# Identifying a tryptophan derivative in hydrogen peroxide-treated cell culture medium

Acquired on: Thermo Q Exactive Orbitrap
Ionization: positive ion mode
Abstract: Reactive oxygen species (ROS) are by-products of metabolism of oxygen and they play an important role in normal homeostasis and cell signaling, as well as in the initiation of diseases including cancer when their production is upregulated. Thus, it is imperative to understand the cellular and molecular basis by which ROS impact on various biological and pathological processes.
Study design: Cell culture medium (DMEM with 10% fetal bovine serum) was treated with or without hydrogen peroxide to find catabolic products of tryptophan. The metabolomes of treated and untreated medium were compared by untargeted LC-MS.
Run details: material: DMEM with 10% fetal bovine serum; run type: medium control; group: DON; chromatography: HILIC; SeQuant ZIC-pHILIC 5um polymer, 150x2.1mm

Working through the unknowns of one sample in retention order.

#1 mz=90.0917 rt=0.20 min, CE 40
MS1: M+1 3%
+++ (over 20%) at m/z 72.0814 [C4H10N+ (loss of H2O)], 90.0918 [precursor].
++ (5 to 20%) at m/z 70.0658.
+ (up to 5%) at m/z 55.0550, 57.0581, 59.9342, 76.9097.
ID: Ion C4H12NO+, likely [M+H]+ of C4H11NO; structure open. (p = 0.82).
Structure candidates for C4H11NO [M+H]+, most likely first: Dimethylethanolamine, CN(C)CCO, p=48% | 2-(ethylamino)ethanol, CCNCCO, p=4% | not listed, p=48%

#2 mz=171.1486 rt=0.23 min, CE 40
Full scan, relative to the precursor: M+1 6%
+++ (over 20%) at m/z 72.0450 [C3H6NO+ (loss of C6H13N)], 89.0715 [C3H9N2O+ (loss of C6H10)], 171.1489 [precursor].
++ (5 to 20%) at m/z 55.0549 [C4H7+], 83.0860 [C6H11+ (loss of C3H8N2O)], 103.9223, 153.8454.
ID: Ion C9H19N2O+, likely [M+H]+ of C9H18N2O; structure open. (p = 0.88).
Structure candidates for C9H18N2O [M+H]+, most likely first: 3-Cyclohexyl-1,1-dimethylurea, CN(C)C(=O)NC1CCCCC1, p=14% | not listed, p=86%

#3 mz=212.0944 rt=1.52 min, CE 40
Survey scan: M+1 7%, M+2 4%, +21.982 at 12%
+++ (over 20%) at m/z 212.0948 [precursor].
++ (5 to 20%) at m/z 58.0660 [C3H8N+], 90.0920 [C4H12NO+].
+ (up to 5%) at m/z 71.8873, 72.0813 [C4H10N+].
ID: [M+H]+ of C7H17NO4S; best candidate, uncertain: C[N+](C)(CCO)CCCS(=O)(=O)[O-]. Likely class: Organic sulfonic acids and derivatives. (p = 0.52).
Structure candidates for C7H17NO4S [M+H]+, most likely first: C[N+](C)(CCO)CCCS(=O)(=O)[O-], p=52% | 1-[2-(dimethylamino)ethoxy]ethyl methanesulfonate, CC(OCCN(C)C)OS(C)(=O)=O, p=4% | not listed, p=44%

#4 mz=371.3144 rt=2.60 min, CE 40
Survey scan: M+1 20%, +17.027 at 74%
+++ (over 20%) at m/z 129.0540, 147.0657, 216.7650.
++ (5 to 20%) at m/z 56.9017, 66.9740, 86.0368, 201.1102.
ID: Ion formula probably C22H43O4+. This scan alone may not settle the call. Much of the strong signal is not assigned to this ion.

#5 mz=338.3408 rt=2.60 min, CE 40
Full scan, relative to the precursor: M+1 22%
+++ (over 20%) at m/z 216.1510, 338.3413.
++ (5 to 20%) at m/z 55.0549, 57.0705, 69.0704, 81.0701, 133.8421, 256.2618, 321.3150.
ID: Ion formula probably C22H44NO+.

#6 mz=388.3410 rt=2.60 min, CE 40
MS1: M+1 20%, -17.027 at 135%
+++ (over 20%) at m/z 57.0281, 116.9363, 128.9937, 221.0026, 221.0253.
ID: Ion formula probably C22H46NO4+. Much of the strong signal is not assigned to this ion.

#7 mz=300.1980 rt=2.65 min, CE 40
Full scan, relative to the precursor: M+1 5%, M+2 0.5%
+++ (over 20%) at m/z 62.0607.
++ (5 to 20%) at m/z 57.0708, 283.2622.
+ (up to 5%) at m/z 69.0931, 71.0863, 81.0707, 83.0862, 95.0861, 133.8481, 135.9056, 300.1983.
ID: Reads as multiply charged ion. This ion alone may not settle the call. (p = 0.90)

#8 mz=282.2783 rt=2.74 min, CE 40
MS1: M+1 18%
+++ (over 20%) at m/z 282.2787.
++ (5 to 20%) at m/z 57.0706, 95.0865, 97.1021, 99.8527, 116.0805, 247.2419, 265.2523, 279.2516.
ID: Ion formula C18H36NO+; adduct and structure open.

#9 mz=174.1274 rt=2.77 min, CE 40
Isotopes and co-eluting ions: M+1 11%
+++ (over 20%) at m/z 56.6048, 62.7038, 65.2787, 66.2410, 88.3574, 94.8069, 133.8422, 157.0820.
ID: Ion formula probably C12H16N+. This scan alone may not settle the call. Much of the strong signal is not assigned to this ion.

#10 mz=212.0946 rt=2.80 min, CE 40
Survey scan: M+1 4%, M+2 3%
+++ (over 20%) at m/z 212.0950 [precursor].
++ (5 to 20%) at m/z 58.0660 [C3H8N+], 72.0815 [C4H10N+].
+ (up to 5%) at m/z 140.0200.
ID: Ion C7H18NO4S+, likely [M+H]+ of C7H17NO4S; structure open. (p = 0.78).
Structure candidates for C7H17NO4S [M+H]+, most likely first: C[N+](C)(CCO)CCCS(=O)(=O)[O-], p=48% | not listed, p=52%

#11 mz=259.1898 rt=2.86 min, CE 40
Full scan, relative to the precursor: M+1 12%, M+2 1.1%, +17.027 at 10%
+++ (over 20%) at m/z 55.0551 [C4H7+], 57.0708 [C4H9+], 71.0863 [C5H11+], 101.0602 [C5H9O2+], 111.0447 [C6H7O2+], 129.0550 [C6H9O3+], 147.0649 [C6H11O4+], 216.1606, 216.1868, 226.1933.
ID: [M+H]+ of C14H26O4; best candidate, uncertain: Mono(2-ethylhexyl) adipate, CCCCC(CC)COC(=O)CCCCC(=O)O. (p = 0.53).
Structure candidates for C14H26O4 [M+H]+, most likely first: Mono(2-ethylhexyl) adipate, CCCCC(CC)COC(=O)CCCCC(=O)O, p=53% | 6-octoxy-6-oxohexanoic acid, CCCCCCCCOC(=O)CCCCC(=O)O, p=3% | not listed, p=44%

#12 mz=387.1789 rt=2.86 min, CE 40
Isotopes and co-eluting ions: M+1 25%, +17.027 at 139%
+++ (over 20%) at m/z 105.0702 [C8H9+].
++ (5 to 20%) at m/z 79.0548 [C6H7+], 215.9937, 387.1807 [precursor].
+ (up to 5%) at m/z 53.0393, 95.0495, 103.0543 [C8H7+], 119.0492, 121.0649, 148.1030, 226.2011, 233.1672, 267.1237, 331.1322.
ID: [M+H]+ of C22H26O6; best candidate, uncertain: Cc1ccc(C2OC3COC(c4ccc(C)cc4)OC3C(C(O)CO)O2)cc1. (p = 0.57).
Structure candidates for C22H26O6 [M+H]+, most likely first: Cc1ccc(C2OC3COC(c4ccc(C)cc4)OC3C(C(O)CO)O2)cc1, p=57% | not listed, p=43%

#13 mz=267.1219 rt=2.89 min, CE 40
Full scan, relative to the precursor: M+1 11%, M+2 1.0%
+++ (over 20%) at m/z 69.0342 [C4H5O+], 93.0700 [C7H9+], 95.0857 [C7H11+], 119.0496 [C8H7O+], 121.0649 [C8H9O+], 147.0660 [C6H11O4+], 174.1276, 217.1036, 249.1852.
++ (5 to 20%) at m/z 55.0551 [C4H7+], 64.8932, 71.0494 [C4H7O+], 81.0709 [C6H9+], 105.0700 [C8H9+], 151.1128 [C10H15O+], 217.0786.
ID: Ion formula C14H19O5+; adduct and structure open. This scan alone may not settle the call. (p = 0.98)

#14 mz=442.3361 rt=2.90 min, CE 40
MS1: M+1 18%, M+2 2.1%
+++ (over 20%) at m/z 59.0498 [C3H7O+], 117.0911 [C6H13O2+], 425.3103, 442.3359 [precursor].
++ (5 to 20%) at m/z 59.9927, 146.9203.
ID: Ion formula probably C21H48NO8+. (p = 0.54)

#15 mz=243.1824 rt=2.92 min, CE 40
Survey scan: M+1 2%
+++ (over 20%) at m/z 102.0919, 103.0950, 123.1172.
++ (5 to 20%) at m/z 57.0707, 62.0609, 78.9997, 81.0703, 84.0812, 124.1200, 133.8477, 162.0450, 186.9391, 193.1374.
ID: Reads as multiply charged ion. This ion alone may not settle the call. (p = 0.90)

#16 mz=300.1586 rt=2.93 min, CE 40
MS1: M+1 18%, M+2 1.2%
+++ (over 20%) at m/z 62.0607 [C2H8NO+], 88.0762 [C4H10NO+], 91.0547 [C7H7+], 213.0906, 300.1596 [precursor].
++ (5 to 20%) at m/z 57.0706 [C4H9+], 119.0493 [C8H7O+], 283.2631.
+ (up to 5%) at m/z 57.9398, 57.9489, 65.0393 [C5H5+], 67.0548, 70.0658, 71.0862 [C5H11+], 79.0548, 81.0706, 83.0859, 85.1018, 95.0860, 102.0919, 107.0495, 109.1017, 137.0595, 152.0622, 157.0648, 165.0706, 166.0779, 167.0864, 169.0656, 170.0726, 193.1387, 198.0673, 216.1214, 239.2382, 279.2517, 282.2791.
ID: Ion formula probably C18H22NO3+. (p = 0.77)
